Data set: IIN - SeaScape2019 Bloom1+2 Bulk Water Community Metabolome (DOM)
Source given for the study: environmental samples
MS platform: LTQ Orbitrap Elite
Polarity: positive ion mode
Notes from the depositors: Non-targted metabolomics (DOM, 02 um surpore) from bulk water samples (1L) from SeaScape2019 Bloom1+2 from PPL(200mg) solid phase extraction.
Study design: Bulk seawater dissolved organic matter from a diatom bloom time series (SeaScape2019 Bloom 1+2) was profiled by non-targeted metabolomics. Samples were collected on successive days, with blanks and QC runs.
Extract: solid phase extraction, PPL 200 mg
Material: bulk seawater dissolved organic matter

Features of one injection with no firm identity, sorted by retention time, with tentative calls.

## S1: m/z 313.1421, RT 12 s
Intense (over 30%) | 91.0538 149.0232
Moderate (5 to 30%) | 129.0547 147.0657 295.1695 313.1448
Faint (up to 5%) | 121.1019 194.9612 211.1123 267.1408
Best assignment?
[M+H]+ of C19H20O4; probably Benzyl butyl phthalate, CCCCOC(=O)c1ccccc1C(=O)OCc1ccccc1 or a near isomer. This scan alone may not settle the call. (p = 0.80).
Fragment ions: 91.0538 = C7H7+ | 129.0547 = C6H9O3+ | 149.0232 = C8H5O3+ | 313.1448 = C19H21O4+ precursor
Candidates for C19H20O4 [M+H]+, with the chance of each: Benzyl butyl phthalate, CCCCOC(=O)c1ccccc1C(=O)OCc1ccccc1: 0.80 | something else: 0.20

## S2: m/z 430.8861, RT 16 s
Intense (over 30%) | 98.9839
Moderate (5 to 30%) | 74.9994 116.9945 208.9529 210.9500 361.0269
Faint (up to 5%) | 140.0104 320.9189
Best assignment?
Reads as inorganic or metal-containing ion. (p = 0.80)

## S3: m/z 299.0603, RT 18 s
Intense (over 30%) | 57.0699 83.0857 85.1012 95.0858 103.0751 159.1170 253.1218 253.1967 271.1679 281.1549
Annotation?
Small ions: 159.1170 C12H15+, 95.0858 C7H11+, 85.1012 C6H13+, 83.0857 C6H11+, 57.0699 C4H9+.

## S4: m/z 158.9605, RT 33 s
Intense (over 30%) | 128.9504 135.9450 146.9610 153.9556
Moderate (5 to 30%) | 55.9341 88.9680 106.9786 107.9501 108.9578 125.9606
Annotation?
Reads as inorganic or metal-containing ion. (p = 0.80)

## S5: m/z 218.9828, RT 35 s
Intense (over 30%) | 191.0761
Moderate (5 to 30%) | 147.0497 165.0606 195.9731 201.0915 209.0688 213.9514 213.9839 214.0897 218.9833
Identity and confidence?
Reads as inorganic or metal-containing ion. This scan alone may not settle the call. (p = 0.78)

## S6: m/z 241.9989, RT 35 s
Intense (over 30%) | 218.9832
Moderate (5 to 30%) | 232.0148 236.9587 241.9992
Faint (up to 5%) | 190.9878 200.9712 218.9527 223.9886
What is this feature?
Reads as inorganic or metal-containing ion. (p = 0.80)

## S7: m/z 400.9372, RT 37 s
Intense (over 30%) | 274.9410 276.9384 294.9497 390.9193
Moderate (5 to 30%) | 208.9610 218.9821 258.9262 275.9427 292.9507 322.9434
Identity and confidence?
Reads as inorganic or metal-containing ion. (p = 0.80)

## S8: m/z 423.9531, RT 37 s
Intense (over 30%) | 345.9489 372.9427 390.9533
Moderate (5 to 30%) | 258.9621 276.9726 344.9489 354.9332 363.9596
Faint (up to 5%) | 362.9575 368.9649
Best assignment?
Reads as inorganic or metal-containing ion. (p = 0.80)

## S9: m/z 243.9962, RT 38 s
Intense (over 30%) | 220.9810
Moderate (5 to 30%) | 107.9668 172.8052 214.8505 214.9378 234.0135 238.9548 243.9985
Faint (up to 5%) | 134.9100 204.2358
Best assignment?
Reads as inorganic or metal-containing ion. (p = 0.80)

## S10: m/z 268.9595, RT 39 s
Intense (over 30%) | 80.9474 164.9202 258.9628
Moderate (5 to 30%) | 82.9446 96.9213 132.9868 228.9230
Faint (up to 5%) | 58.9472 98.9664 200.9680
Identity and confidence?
Reads as inorganic or metal-containing ion. (p = 0.80)

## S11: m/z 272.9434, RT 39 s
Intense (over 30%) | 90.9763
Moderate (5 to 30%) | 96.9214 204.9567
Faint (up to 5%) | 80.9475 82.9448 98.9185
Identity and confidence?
Reads as inorganic or metal-containing ion. (p = 0.80)

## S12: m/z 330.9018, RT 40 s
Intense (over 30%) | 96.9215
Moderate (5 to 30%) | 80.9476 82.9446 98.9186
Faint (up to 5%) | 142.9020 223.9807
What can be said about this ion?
Reads as inorganic or metal-containing ion. (p = 0.80)

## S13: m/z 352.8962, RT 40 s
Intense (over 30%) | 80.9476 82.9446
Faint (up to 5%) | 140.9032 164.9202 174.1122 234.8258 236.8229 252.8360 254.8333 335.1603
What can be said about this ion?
Reads as inorganic or metal-containing ion. (p = 0.80)

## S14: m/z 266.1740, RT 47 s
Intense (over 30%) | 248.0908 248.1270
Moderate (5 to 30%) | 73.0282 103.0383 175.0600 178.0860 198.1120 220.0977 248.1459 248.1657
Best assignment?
Losses from the precursor: C5H8 to 198.1120. Small ions: 103.0383 C4H7O3+, 73.0282 C3H5O2+.

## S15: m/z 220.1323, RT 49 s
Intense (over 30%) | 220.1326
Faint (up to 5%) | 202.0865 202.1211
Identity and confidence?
Composition C13H18NO2+; not identified further. This scan alone may not settle the call. (p = 0.91).
Fragment ions: 202.1211 = C13H16NO+ | 220.1326 = C13H18NO2+ precursor

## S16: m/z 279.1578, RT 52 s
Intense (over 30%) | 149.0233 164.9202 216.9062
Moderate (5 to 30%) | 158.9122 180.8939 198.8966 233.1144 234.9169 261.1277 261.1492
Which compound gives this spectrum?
Likely formula C16H22O4 ([M+H]+, ion C16H23O4+).

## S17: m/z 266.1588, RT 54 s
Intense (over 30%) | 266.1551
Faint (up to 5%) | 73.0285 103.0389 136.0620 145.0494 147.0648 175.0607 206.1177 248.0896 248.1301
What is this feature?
Small ions: 147.0648 C6H11O4+, 103.0389 C4H7O3+, 73.0285 C3H5O2+.

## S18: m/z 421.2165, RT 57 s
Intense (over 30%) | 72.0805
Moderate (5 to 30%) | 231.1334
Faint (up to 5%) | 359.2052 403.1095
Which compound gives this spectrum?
Small ions: 72.0805 C4H10N+. Formula candidates: C18H33N2O9+, score 0.38.

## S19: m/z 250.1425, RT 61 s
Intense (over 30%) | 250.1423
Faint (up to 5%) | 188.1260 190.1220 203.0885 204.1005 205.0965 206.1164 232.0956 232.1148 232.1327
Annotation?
Composition C14H20NO3+; not identified further. This scan alone may not settle the call.

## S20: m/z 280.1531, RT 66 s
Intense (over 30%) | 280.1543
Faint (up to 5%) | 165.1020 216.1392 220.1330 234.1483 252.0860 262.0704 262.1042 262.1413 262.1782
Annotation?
Ion formula probably C15H22NO4+.

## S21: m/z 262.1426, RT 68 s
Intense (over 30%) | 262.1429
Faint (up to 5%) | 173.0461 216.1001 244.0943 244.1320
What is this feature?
Composition C15H20NO3+; not identified further.

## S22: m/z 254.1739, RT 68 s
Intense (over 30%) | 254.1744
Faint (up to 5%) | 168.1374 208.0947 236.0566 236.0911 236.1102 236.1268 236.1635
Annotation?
Ion formula probably C14H24NO3+. This spectrum alone may not be enough to confirm it.

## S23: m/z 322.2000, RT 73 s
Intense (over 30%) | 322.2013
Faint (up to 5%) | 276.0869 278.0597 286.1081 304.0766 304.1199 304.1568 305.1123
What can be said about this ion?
Ion formula probably C18H28NO4+. This scan alone may not settle the call.

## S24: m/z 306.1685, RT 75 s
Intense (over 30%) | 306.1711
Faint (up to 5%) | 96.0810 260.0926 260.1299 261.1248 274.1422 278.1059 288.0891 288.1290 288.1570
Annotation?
Losses from the precursor: CH4O to 274.1422. Small ions: 96.0810 C6H10N+.

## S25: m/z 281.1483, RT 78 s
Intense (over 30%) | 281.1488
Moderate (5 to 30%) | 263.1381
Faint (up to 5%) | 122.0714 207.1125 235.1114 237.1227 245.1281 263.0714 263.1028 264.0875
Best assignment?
Ion formula probably C14H21N2O4+. Another ion of the same compound would help confirm this. (p = 0.88).
Fragment ions: 207.1125 = C11H15N2O2+ | 237.1227 = C12H17N2O3+ | 245.1281 = C14H17N2O2+ | 263.1381 = C14H19N2O3+ | 281.1488 = C14H21N2O4+ precursor

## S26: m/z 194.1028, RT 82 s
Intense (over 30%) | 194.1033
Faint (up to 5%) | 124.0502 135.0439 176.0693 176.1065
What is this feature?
Ion formula probably C8H12N5O+. This spectrum alone may not be enough to confirm it.

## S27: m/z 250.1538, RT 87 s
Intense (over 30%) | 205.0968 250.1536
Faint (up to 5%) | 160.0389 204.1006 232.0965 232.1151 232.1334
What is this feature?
Ion formula probably C13H20N3O2+. (p = 0.64).
Fragment ions: 205.0968 = C11H13N2O2+ | 250.1536 = C13H20N3O2+ precursor

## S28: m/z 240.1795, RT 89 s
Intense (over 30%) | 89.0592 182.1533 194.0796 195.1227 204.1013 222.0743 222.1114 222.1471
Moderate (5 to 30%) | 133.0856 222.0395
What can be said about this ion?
Ion formula probably C10H26NO5+. This scan alone may not settle the call.

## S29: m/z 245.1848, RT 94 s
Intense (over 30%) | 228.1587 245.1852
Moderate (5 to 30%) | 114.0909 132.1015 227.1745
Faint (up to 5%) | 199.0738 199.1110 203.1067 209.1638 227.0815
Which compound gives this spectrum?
[M+H]+ of C12H24N2O3, probably N-(6-aminohexanoyl)-6-aminohexanoic acid, NCCCCCC(=O)NCCCCCC(=O)O. (p = 0.72).
Fragment ions: 114.0909 = C6H12NO+ | 132.1015 = C6H14NO2+ | 227.1745 = C12H23N2O2+ | 228.1587 = C12H22NO3+ | 245.1852 = C12H25N2O3+ precursor
Candidates for C12H24N2O3 [M+H]+, with the chance of each: N-(6-aminohexanoyl)-6-aminohexanoic acid, NCCCCCC(=O)NCCCCCC(=O)O: 0.72 | something else: 0.28

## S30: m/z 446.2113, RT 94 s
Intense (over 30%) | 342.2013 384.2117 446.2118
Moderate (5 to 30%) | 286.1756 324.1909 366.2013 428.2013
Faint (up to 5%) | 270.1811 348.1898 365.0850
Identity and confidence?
Losses from the precursor: H2O to 428.2013. Formula candidates: C19H32N3O9+, score 0.83. Top candidate: [M+H]+ of C19H31N3O9. Under C19H32N3O9+: peaks explained: 428.2013 C19H30N3O8+, 384.2117 C18H30N3O6+, 366.2013 C18H28N3O5+, 348.1898 C18H26N3O4+, 342.2013 C16H28N3O5+, 324.1909 C16H26N3O4+, 286.1756 C13H24N3O4+, 270.1811 C13H24N3O3+.
